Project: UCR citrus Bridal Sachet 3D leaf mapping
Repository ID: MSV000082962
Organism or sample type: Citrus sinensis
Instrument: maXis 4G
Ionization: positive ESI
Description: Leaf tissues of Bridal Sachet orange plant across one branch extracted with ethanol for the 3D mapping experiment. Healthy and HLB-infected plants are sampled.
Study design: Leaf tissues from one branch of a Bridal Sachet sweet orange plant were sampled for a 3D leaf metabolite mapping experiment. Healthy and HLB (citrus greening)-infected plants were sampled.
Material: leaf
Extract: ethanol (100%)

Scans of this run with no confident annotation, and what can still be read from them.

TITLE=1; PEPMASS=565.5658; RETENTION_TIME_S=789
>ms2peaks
133.0820	57
281.2943	98 "C18H37N2+"
282.2794	702 "C18H36NO+"
283.2843	147
299.3075	123 "C18H39N2O+"
309.3285	146
310.3104	913 "C20H40NO+"
311.3154	243
327.3367	131 "C20H43N2O+"
565.5653	1000 "C36H73N2O2+ (precursor)"
-> [M+H]+ of C36H72N2O2; probably N-[2-(hexadecanoylamino)ethyl]octadecanamide, CCCCCCCCCCCCCCCCCC(=O)NCCNC(=O)CCCCCCCCCCCCCCC or a near isomer. Estimated probability 0.71.
Structure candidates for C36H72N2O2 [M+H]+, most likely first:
N-[2-(hexadecanoylamino)ethyl]octadecanamide, CCCCCCCCCCCCCCCCCC(=O)NCCNC(=O)CCCCCCCCCCCCCCC, p=0.71
none of these, p=0.29

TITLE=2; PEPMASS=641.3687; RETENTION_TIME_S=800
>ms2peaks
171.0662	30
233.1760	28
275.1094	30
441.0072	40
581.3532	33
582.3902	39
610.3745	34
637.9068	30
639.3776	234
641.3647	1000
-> The ion is C32H58KO10+. Another ion of the same compound would help confirm this.

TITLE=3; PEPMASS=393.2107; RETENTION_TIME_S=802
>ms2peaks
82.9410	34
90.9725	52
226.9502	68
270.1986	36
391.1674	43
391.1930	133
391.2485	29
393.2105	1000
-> The ion is C16H34NaO9+. Another ion of the same compound would help confirm this.

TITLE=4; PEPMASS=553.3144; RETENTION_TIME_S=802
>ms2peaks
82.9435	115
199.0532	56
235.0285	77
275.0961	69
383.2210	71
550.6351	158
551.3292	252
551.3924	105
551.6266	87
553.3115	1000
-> Ion formula probably C28H50KO8+. Another ion of the same compound would help confirm this.

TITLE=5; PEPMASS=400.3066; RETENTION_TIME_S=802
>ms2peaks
89.0582	54
121.0623	92
165.0929	80
209.1191	37
271.1546	1000 "C14H23O5+"
272.1557	143
273.1551	42
383.2802	513 "C22H39O5+"
384.2860	161
400.3091	237 "C22H42NO5+ (precursor)"
-> Tentatively Triton X-45(n=4), CC(C)(C)CC(C)(C)c1ccc(OCCOCCOCCOCCO)cc1 (C22H38O5, [M+NH4]+). Estimated probability 0.67.
Structure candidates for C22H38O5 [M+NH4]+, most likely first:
Triton X-45(n=4), CC(C)(C)CC(C)(C)c1ccc(OCCOCCOCCOCCO)cc1, p=0.67
CCCCCC(C)(C)c1ccc(OCCOCCOCCOCCO)cc1, p=0.03
none of these, p=0.30

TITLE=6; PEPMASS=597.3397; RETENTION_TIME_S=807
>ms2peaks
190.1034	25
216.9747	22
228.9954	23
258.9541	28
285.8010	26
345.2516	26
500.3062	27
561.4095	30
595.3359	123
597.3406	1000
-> The ion is C30H54KO9+. Another ion of the same compound would help confirm this.

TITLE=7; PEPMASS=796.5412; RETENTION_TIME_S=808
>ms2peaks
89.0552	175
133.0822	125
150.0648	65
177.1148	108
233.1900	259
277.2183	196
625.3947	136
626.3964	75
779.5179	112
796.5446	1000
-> Ion formula probably C40H78NO14+.

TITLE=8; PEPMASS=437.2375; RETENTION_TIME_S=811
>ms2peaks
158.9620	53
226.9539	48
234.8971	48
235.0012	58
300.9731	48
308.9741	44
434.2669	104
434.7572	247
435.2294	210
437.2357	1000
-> The ion is C18H38NaO10+. Another ion of the same compound would help confirm this.
